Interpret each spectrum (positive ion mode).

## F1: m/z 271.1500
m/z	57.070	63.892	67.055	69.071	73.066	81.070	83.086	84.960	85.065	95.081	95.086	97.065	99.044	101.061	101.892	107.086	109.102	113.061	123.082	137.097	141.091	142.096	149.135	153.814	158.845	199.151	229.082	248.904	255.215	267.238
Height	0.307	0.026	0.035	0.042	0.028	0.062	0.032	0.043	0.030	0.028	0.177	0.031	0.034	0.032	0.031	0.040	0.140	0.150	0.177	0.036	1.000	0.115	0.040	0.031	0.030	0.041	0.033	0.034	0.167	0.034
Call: By mass alone: 95.086 C7H11+, 81.070 C6H9+, 57.070 C4H9+. Tentative formulas, best first: C9H23N2O7+ (score 0.10, explains 48%). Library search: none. Retention 3.9 min.

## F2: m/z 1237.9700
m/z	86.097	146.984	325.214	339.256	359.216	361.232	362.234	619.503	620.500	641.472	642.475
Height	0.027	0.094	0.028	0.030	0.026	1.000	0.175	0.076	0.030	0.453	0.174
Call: Best ion formula, uncertain: C76H133O12+. Another ion of the same compound would help confirm this. Some main peaks are unassigned, so the spectrum may be mixed. Retention 6.0 min.

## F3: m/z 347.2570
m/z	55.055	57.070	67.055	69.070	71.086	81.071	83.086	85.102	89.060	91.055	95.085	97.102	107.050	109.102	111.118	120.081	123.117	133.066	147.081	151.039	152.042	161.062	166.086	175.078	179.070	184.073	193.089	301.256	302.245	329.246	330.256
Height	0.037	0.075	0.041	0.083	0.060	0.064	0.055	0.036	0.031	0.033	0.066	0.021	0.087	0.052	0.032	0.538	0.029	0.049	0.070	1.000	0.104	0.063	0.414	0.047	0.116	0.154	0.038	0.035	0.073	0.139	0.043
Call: Losses from the precursor: H2O to 329.246. By mass alone: 120.081 C8H10N+, 95.085 C7H11+, 83.086 C6H11+, 81.071 C6H9+, 71.086 C5H11+, 69.070 C5H9+, 57.070 C4H9+. Formula: undetermined. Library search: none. Retention 5.3 min.

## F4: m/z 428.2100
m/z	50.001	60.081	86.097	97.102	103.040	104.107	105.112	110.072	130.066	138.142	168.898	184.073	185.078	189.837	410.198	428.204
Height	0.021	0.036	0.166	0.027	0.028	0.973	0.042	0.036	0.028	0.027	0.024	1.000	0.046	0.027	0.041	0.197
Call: Tentative formulas, best first: C21H34NO6S+ (score 0.52, explains 76%). If right, neutral C21H33NO6S, [M+H]+. Assuming C21H34NO6S+: fragment formulas: 410.198 C21H32NO5S+, 104.107 C5H14NO+, 86.097 C5H12N+. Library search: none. Retention 2.1 min.

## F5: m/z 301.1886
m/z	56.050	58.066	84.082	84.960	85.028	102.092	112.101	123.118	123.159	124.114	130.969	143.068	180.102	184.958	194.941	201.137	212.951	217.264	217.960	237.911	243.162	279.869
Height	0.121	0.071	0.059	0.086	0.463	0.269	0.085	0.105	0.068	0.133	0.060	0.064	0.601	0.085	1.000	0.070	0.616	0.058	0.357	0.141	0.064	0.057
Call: By mass alone: 102.092 C5H12NO+, 85.028 C4H5O2+, 84.082 C5H10N+, 58.066 C3H8N+, 56.050 C3H6N+. Formula: undetermined. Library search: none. Retention 3.3 min.

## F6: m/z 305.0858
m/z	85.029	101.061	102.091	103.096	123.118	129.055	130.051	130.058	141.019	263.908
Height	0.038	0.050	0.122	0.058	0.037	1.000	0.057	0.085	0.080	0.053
label	-	-	C5H12NO+	-	-	C6H9O3+ (C5H5N4NaO2 lost)	-	-	C6H5O4+ (C5H9N4NaO lost)	-
Call: Best ion formula, uncertain: C11H14N4NaO5+. A better scan would help confirm this. Retention 0.6 min.

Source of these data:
Organism or sample type: Homo sapiens
Instrument: Q Exactive
Preparation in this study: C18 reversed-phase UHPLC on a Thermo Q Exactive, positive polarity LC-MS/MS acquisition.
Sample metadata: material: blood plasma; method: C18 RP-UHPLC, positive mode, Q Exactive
Dataset: ONR HumanStudy
MassIVE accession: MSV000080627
